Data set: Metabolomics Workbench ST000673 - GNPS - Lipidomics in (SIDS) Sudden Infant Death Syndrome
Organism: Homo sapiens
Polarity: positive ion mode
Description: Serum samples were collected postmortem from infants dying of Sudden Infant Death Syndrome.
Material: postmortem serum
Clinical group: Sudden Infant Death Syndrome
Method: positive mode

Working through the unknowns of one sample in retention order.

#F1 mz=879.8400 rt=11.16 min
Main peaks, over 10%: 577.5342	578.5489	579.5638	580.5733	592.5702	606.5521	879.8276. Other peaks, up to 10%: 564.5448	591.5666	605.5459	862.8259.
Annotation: Tentative composition C55H111N2O5+. This ion alone may not settle the call.

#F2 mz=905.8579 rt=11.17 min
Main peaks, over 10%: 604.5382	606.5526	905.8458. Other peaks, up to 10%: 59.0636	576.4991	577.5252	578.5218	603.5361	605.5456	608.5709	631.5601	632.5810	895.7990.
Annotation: Tentative composition C57H113N2O5+. This ion alone may not settle the call.

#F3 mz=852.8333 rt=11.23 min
Main peaks, over 10%: 551.5360 [C36H71O3+]	565.5508 [C37H73O3+]	579.5671 [C38H75O3+]	593.5670	835.8087 [C54H107O5+ (loss of NH3)]	852.8312 [precursor].
Annotation: C54H110NO5+; most likely C54H106O5 as [M+NH4]+. No structure assigned. Estimated probability 0.81.

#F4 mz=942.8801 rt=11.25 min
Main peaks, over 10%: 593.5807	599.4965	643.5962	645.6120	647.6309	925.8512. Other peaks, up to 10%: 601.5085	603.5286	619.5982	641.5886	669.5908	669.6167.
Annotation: Tentative composition C61H116NO5+. This ion alone may not settle the call.

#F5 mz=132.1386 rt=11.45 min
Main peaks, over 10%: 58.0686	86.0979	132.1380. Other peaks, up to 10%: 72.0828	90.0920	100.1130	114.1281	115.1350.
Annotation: Ion formula C7H18NO+; adduct and structure open.

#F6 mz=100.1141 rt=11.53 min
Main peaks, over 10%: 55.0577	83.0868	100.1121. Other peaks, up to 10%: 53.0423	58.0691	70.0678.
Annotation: Precursor loses NH3 to 83.0868, C2H7N to 55.0577. No confident formula. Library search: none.

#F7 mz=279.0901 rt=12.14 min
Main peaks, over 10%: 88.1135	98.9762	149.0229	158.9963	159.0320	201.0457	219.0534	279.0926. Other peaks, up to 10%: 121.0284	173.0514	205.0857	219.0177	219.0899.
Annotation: Ion formula C18H16OP+; adduct and structure open. Some main peaks are unassigned, so the spectrum may be mixed.

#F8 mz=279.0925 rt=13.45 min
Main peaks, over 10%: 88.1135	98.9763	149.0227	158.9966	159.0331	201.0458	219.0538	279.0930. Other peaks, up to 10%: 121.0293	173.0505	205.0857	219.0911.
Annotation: Ion formula C18H16OP+; adduct and structure open. Some main peaks are unassigned, so the spectrum may be mixed.

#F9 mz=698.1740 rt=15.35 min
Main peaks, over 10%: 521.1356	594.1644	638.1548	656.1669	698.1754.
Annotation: Precursor loses C2H2O to 656.1669, C2H4O2 to 638.1548. Ranked ion formulas (unconfirmed): C26H36NO21+ 0.19. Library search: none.

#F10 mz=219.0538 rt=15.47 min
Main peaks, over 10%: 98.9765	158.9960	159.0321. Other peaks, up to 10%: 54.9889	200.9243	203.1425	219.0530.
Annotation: Likely metal adduct ion. Estimated probability 0.60.

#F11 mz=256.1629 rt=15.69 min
Main peaks, over 10%: 105.0342 [C7H5O+]	113.9512	127.0866 [C6H11N2O+]	154.9771	163.0751 [C10H11O2+ (loss of C2H11N3O)]	214.1541 [C10H20N3O2+ (loss of C2H2O)]	239.1406 [C12H19N2O3+ (loss of NH3)]	256.1665 [precursor]. Other peaks, up to 10%: 59.0526	84.0824	85.0408	89.0614	133.0863	195.9535	196.0005	197.0922 [C9H13N2O3+ (loss of C3H9N)]	215.0351.
Annotation: Tentative composition C12H22N3O3+. Estimated probability 0.87.

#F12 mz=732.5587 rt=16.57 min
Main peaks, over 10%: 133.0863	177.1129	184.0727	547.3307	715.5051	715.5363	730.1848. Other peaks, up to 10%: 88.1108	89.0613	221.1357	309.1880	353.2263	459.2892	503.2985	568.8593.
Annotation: Precursor loses NH3 to 715.5363. By mass alone: 88.1108 C5H14N+. No confident formula. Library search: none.

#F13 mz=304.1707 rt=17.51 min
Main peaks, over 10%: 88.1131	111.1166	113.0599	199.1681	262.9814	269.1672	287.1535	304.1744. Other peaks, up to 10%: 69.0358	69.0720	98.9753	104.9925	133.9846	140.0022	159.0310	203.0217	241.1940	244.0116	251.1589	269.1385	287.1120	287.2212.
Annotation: By mass alone: 111.1166 C8H15+, 88.1131 C5H14N+. No confident formula. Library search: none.

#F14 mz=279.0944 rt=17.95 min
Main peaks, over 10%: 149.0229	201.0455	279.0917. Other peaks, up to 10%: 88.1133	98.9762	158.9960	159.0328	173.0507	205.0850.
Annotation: Likely Triphenylphosphine oxide, O=P(c1ccccc1)(c1ccccc1)c1ccccc1 or a close isomer (C18H15OP, [M+H]+).
